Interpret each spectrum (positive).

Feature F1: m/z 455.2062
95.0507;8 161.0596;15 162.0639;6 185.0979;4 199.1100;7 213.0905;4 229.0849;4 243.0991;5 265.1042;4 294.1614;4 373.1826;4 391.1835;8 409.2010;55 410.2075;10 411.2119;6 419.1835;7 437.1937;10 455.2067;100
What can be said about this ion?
Best ion formula, uncertain: C26H31O7+. RT = 227 s.
Peaks:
455.2067 C26H31O7+ (precursor)
437.1937 C26H29O6+ (H2O lost)
419.1835 C26H27O5+ (2 H2O lost)
409.2010 C25H29O5+ (CH2O2 lost)
373.1826 C25H25O3+ (CH6O4 lost)
229.0849 C14H13O3+
213.0905 C14H13O2+
199.1100 C14H15O+
185.0979 C13H13O+
161.0596 C10H9O2+

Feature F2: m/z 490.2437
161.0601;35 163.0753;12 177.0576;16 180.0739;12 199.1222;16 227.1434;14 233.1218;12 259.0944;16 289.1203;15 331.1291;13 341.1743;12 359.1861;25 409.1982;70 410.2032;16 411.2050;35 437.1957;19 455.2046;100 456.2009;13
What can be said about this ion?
Best ion formula, uncertain: C26H36NO8+. This scan alone may not settle the call. RT = 228 s.
Peaks:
456.2009 C25H30NO7+ (CH6O lost)
455.2046 C26H31O7+ (H2O + NH3 lost)
437.1957 C26H29O6+ (2 H2O + NH3 lost)
409.1982 C25H29O5+ (CH7NO3 lost)
359.1861 C21H27O5+ (C5H9NO3 lost)
341.1743 C21H25O4+ (C5H11NO4 lost)
259.0944 C15H15O4+
227.1434 C16H19O+
163.0753 C10H11O2+
161.0601 C10H9O2+

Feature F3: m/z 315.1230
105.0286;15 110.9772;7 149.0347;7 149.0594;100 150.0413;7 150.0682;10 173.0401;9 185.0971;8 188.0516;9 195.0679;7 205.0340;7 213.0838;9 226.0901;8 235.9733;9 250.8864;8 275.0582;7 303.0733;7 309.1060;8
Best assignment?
Tentatively Diethylene glycol dibenzoate, O=C(OCCOCCOC(=O)c1ccccc1)c1ccccc1 or a related isomer (C18H18O5, [M+H]+). RT = 228 s.
Peaks:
185.0971 C13H13O+ (C5H6O4 lost)
149.0594 C9H9O2+ (C9H10O3 lost)
Ranked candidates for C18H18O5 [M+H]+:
Diethylene glycol dibenzoate, O=C(OCCOCCOC(=O)c1ccccc1)c1ccccc1 (43%)
none of these (57%)

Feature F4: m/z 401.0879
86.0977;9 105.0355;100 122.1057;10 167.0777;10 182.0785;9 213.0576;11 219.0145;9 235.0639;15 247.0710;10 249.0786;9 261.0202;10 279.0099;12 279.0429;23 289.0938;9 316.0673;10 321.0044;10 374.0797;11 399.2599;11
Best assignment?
Best ion formula, uncertain: C20H17O9+. Another ion of the same compound would help confirm this. Some main peaks are unassigned, so the spectrum may be mixed. RT = 229 s

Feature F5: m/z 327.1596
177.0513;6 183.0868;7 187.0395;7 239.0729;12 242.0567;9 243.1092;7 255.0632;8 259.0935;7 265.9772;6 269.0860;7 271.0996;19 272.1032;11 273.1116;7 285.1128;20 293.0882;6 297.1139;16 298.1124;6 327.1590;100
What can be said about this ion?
Ion C20H23O4+, likely [M+H]+ of C20H22O4; structure open. RT = 231 s

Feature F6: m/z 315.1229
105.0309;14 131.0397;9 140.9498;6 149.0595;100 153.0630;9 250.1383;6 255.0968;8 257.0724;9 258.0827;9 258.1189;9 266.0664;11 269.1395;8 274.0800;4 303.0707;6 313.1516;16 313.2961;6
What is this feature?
Likely Diethylene glycol dibenzoate, O=C(OCCOCCOC(=O)c1ccccc1)c1ccccc1 (C18H18O5, [M+H]+). RT = 231 s.
Peaks:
149.0595 C9H9O2+ (*CCOC(=O)c1ccccc1)
Ranked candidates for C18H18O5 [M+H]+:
Diethylene glycol dibenzoate, O=C(OCCOCCOC(=O)c1ccccc1)c1ccccc1 (72%)
none of these (28%)

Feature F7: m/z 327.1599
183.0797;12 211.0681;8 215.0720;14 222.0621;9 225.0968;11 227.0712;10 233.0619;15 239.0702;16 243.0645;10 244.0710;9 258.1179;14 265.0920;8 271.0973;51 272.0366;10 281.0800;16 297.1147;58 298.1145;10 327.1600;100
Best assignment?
Ion C20H23O4+, likely [M+H]+ of C20H22O4; structure open. RT = 232 s

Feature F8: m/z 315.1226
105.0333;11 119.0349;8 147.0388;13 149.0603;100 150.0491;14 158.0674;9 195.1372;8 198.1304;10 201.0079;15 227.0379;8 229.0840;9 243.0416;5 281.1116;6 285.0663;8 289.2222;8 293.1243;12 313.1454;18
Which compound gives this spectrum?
Likely Diethylene glycol dibenzoate, O=C(OCCOCCOC(=O)c1ccccc1)c1ccccc1 (C18H18O5, [M+H]+). This scan alone may not settle the call. RT = 232 s.
Peaks:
229.0840 C14H13O3+ (C4H6O2 lost)
149.0603 C9H9O2+ (*CCOC(=O)c1ccccc1)
119.0349 C4H7O4+ (C14H12O lost)
105.0333 C7H5O+ benzoyl
Ranked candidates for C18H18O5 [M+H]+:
Diethylene glycol dibenzoate, O=C(OCCOCCOC(=O)c1ccccc1)c1ccccc1 (87%)
none of these (13%)

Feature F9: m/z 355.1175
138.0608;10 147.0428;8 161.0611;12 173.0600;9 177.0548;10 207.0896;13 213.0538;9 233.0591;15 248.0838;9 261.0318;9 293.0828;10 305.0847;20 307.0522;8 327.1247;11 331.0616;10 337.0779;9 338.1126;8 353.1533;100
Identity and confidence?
Best ion formula, uncertain: C20H19O6+. Some main peaks are unassigned, so the spectrum may be mixed. RT = 234 s

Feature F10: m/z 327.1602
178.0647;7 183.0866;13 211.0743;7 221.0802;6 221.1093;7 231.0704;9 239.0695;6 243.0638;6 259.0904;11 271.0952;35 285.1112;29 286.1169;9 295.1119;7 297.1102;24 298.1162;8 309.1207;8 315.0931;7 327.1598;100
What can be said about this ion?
Best ion formula, uncertain: C20H23O4+. RT = 235 s

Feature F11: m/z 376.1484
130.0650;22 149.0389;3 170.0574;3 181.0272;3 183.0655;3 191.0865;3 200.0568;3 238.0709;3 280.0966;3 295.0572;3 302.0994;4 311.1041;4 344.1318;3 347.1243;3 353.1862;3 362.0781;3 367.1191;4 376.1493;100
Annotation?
Best ion formula, uncertain: C22H22N3OS+. This scan alone may not settle the call. RT = 238 s

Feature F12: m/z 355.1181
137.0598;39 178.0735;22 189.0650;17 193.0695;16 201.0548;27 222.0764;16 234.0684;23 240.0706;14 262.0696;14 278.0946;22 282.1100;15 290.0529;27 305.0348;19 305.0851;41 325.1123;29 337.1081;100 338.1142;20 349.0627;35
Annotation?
Best ion formula, uncertain: C20H19O6+. Some main peaks are unassigned, so the spectrum may be mixed. RT = 240 s

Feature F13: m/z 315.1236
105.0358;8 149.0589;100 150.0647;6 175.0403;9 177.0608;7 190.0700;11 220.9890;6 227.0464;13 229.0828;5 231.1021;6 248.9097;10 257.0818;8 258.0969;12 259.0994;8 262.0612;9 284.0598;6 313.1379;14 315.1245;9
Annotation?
Best ion formula, uncertain: C18H19O5+. This scan alone may not settle the call. RT = 244 s.
Peaks:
315.1245 C18H19O5+ (precursor)
257.0818 C15H13O4+ (C3H6O lost)
231.1021 C14H15O3+ (C4H4O2 lost)
175.0403 C10H7O3+ (C8H12O2 lost)
149.0589 C9H9O2+ (C9H10O3 lost)

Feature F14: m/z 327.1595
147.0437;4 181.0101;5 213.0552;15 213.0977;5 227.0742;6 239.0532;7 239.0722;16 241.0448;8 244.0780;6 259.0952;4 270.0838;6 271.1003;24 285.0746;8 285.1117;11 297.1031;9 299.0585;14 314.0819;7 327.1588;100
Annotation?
Best ion formula, uncertain: C20H23O4+. This scan alone may not settle the call. RT = 245 s

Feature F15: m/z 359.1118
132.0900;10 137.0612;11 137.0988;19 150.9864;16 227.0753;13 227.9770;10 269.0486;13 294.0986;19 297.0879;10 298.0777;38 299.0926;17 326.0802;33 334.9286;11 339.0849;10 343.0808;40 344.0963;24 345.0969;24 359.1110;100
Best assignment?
Best ion formula, uncertain: C19H19O7+. RT = 245 s

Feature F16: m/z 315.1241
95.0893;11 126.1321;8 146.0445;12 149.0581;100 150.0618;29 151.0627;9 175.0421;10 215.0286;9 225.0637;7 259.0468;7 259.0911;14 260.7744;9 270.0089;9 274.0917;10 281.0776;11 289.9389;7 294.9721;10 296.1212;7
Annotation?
Best ion formula, uncertain: C18H19O5+. This scan alone may not settle the call. Some main peaks are unassigned, so the spectrum may be mixed. RT = 245 s

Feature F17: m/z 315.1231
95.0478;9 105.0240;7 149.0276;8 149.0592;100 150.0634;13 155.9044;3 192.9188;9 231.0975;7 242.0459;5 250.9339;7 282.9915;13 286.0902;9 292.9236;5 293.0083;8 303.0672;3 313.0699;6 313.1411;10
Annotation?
Best ion formula, uncertain: C18H19O5+. RT = 246 s.
Peaks:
149.0592 C9H9O2+ (C9H10O3 lost)
95.0478 C6H7O+

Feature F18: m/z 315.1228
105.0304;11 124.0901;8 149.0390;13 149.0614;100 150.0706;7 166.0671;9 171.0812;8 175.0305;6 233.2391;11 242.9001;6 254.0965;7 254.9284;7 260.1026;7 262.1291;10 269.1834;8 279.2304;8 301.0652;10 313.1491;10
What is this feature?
Best ion formula, uncertain: C18H19O5+. This scan alone may not settle the call. Some main peaks are unassigned, so the spectrum may be mixed. RT = 248 s

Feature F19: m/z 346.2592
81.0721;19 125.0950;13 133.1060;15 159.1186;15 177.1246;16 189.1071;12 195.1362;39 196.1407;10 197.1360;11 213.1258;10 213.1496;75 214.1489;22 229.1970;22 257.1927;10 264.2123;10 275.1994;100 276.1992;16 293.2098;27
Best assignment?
Best ion formula, uncertain: C18H36NO5+. RT = 249 s.
Peaks:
293.2098 C18H29O3+ (2 H2O + NH3 lost)
275.1994 C18H27O2+ (H9NO3 lost)
229.1970 C17H25+ (CH11NO5 lost)
213.1496 C12H21O3+ (C6H15NO2 lost)
125.0950 C8H13O+

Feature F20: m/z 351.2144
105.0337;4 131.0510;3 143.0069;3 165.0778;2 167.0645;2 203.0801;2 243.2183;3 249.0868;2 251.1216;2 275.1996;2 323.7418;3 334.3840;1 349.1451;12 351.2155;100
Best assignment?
Best ion formula, uncertain: C18H32NaO5+. Another ion of the same compound would help confirm this. RT = 250 s

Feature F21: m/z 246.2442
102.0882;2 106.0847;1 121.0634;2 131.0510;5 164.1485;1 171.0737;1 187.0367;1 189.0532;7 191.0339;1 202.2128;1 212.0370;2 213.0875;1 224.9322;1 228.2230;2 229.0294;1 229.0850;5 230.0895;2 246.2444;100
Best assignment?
Best ion formula, uncertain: C14H32NO2+. This scan alone may not settle the call. RT = 252 s

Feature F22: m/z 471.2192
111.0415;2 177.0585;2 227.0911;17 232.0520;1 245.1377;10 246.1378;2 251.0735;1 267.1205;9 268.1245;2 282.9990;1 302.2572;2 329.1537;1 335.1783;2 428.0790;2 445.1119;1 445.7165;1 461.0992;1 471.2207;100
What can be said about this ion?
Best ion formula, uncertain: C21H36NaO10+. This scan alone may not settle the call. RT = 252 s.
Peaks:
471.2207 C21H36NaO10+ (precursor)
251.0735 C7H16NaO8+
111.0415 C4H8NaO2+

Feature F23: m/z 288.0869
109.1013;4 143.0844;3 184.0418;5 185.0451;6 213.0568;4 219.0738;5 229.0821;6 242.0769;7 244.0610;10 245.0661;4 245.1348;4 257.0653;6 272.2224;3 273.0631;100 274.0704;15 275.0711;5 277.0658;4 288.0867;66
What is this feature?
Ion C15H14NO5+, likely [M+H]+ of C15H13NO5; structure open. This scan alone may not settle the call. RT = 253 s.
Peaks:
288.0867 C15H14NO5+ (precursor)
274.0704 C14H12NO5+ (CH2 lost)
244.0610 C13H10NO4+ (C2H4O lost)
185.0451 C8H9O5+ (C7H5N lost)

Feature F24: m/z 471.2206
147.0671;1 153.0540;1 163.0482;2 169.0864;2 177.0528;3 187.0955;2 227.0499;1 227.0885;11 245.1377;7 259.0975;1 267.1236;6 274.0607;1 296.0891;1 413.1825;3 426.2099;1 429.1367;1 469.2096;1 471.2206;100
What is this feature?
Ion C21H36NaO10+, likely [M+Na]+ of C21H36O10; structure open. This scan alone may not settle the call. RT = 256 s.
Peaks:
471.2206 C21H36NaO10+ (precursor)
267.1236 C14H19O5+
259.0975 C15H15O4+
227.0885 C9H16NaO5+
177.0528 C8H10NaO3+
169.0864 C9H13O3+
153.0540 C8H9O3+

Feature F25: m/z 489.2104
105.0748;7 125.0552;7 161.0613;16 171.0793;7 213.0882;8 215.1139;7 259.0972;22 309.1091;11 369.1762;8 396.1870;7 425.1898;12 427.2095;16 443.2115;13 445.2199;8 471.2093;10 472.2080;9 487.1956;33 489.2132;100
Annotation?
Best ion formula, uncertain: C26H33O9+. This scan alone may not settle the call. RT = 260 s

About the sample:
Sample origin: Citrus sinensis
Mass spectrometer: maXis 4G
Preparation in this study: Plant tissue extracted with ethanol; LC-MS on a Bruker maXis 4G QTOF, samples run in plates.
Strain: Valencia
Genotype: rootstock: Swingle
Hlb disease rating: 2.5
Health: Unclassified
Material: Budwood
Dataset: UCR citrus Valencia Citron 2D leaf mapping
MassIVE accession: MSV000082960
